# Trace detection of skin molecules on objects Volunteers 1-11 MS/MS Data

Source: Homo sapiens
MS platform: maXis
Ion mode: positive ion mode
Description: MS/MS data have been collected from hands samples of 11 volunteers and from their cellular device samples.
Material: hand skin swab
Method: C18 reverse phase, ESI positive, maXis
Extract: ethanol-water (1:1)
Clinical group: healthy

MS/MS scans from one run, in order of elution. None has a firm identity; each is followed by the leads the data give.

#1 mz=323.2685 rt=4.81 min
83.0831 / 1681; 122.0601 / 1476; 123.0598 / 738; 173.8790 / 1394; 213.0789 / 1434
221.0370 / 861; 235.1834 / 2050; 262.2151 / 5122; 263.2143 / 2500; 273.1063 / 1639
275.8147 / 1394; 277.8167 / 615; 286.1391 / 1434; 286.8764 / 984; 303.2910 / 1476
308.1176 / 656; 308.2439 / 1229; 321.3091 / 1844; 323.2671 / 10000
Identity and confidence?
Best ion formula, uncertain: C17H36N2NaO2+. Another ion of the same compound would help confirm this.

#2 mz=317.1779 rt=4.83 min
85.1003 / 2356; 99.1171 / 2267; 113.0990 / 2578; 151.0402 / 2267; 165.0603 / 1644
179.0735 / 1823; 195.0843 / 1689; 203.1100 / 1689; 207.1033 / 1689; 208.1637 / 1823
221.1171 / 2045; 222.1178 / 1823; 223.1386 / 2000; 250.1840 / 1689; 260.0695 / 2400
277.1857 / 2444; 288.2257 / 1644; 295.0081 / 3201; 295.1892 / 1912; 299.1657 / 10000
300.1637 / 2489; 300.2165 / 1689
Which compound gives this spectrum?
Best ion formula, uncertain: C19H25O4+. Much of the strong signal is not assigned to this ion.

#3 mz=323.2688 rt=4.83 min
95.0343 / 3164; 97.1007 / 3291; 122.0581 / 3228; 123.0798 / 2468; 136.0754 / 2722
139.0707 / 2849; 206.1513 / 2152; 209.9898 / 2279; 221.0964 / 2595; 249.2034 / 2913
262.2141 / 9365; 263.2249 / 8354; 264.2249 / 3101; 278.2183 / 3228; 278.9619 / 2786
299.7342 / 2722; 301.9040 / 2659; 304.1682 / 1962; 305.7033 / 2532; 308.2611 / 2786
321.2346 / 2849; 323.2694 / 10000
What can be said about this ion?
Not annotated.

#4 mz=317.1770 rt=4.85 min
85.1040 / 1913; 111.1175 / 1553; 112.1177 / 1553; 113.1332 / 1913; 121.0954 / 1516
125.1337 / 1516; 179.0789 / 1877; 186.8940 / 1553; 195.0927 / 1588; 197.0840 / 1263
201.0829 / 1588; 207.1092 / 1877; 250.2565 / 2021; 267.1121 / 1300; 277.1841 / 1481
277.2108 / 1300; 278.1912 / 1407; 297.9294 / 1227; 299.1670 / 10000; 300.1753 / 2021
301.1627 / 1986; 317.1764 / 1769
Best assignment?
Best ion formula, uncertain: C19H25O4+. Much of the strong signal is not assigned to this ion.

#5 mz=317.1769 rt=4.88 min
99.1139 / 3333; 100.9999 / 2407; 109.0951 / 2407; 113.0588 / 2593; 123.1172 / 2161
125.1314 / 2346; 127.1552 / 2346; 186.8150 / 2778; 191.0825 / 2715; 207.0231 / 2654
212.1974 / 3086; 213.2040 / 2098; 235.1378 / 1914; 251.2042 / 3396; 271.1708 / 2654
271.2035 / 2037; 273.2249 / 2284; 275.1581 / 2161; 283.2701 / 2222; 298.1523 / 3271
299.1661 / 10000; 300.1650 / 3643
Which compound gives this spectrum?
Best ion formula, uncertain: C19H25O4+. Much of the strong signal is not assigned to this ion.

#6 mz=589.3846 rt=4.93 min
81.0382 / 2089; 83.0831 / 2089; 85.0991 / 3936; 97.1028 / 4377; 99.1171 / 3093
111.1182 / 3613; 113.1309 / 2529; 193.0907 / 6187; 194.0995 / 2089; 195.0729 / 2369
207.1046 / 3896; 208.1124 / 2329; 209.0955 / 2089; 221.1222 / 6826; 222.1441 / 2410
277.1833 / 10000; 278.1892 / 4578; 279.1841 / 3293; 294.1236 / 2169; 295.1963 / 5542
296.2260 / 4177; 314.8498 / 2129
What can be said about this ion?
Composition C28H61O8S2+; not identified further. A better scan would help confirm this.

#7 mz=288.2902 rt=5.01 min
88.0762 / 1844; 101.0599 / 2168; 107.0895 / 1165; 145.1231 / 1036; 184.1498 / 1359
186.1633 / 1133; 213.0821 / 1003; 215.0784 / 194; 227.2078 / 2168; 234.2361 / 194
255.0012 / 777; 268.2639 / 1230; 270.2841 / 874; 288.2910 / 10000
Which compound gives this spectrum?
Best ion formula, uncertain: C17H38NO2+. A better scan would help confirm this.

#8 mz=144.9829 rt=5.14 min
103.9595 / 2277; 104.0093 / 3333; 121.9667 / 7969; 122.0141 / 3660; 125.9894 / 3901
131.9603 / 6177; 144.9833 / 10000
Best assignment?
Probably not a sample metabolite as such: iron adduct ion, FeC3H7NO2+. A better scan would help confirm this.

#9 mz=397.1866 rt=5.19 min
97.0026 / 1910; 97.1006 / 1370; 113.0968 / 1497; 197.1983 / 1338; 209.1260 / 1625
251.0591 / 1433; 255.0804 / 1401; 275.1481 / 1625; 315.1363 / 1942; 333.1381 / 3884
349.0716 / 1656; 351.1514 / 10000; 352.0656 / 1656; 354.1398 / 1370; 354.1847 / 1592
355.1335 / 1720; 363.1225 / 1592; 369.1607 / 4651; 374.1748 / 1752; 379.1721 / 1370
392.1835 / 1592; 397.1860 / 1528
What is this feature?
Precursor loses H2O to 379.1721.

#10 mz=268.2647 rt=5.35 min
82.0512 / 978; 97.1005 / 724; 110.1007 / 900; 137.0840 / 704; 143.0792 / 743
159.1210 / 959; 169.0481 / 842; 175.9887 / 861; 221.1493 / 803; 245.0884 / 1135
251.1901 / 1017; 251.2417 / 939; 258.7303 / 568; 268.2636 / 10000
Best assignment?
Best ion formula, uncertain: C17H34NO+. Possibly formed in the source.

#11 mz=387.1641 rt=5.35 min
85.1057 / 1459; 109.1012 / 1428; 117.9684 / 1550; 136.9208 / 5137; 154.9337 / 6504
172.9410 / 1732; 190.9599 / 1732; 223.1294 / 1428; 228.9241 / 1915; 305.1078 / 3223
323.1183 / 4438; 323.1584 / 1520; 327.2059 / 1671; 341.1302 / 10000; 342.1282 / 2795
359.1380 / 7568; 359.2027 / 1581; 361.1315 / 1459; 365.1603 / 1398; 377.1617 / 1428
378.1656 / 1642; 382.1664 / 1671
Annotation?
No annotation.

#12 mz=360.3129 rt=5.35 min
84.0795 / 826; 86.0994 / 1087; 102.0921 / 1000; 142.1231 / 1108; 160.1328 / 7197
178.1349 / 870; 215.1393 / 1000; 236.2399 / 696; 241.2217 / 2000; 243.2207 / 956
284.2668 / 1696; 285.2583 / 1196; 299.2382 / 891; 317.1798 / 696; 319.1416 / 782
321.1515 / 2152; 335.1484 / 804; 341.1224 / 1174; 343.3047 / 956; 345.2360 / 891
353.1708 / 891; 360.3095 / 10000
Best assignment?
Ranked ion formulas (unconfirmed): C20H42NO4+ (score 0.12, explains 30%).

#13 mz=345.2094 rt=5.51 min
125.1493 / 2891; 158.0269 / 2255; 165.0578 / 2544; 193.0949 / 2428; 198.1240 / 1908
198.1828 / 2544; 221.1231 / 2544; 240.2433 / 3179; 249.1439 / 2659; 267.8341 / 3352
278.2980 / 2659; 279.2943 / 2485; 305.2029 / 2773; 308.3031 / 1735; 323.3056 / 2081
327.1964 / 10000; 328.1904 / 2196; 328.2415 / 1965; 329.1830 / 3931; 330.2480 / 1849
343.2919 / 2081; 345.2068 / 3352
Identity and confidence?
Best ion formula, uncertain: C21H29O4+. Much of the strong signal is not assigned to this ion.

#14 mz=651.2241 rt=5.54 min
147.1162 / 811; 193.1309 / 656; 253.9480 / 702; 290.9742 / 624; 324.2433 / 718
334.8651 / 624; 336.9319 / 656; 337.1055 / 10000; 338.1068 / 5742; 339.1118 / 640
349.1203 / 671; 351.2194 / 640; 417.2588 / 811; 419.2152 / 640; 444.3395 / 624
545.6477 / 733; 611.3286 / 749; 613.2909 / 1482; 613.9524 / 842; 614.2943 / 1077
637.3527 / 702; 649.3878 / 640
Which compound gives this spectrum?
[2M+Na]+ of C18H18O5, probably Diethylene glycol dibenzoate, O=C(OCCOCCOC(=O)c1ccccc1)c1ccccc1. Another ion of the same compound would help confirm this.
Peak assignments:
- 147.1162 = C11H15+
- 417.2588 = C32H33+

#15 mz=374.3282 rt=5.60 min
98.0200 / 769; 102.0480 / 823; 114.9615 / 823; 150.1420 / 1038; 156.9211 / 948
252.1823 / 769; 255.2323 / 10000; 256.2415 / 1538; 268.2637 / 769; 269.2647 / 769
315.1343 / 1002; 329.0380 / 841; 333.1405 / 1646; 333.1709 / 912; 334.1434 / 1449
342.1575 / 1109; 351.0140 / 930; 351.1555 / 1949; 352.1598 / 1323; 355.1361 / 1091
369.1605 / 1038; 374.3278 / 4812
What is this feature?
Best ion formula, uncertain: C21H44NO4+. A better scan would help confirm this.
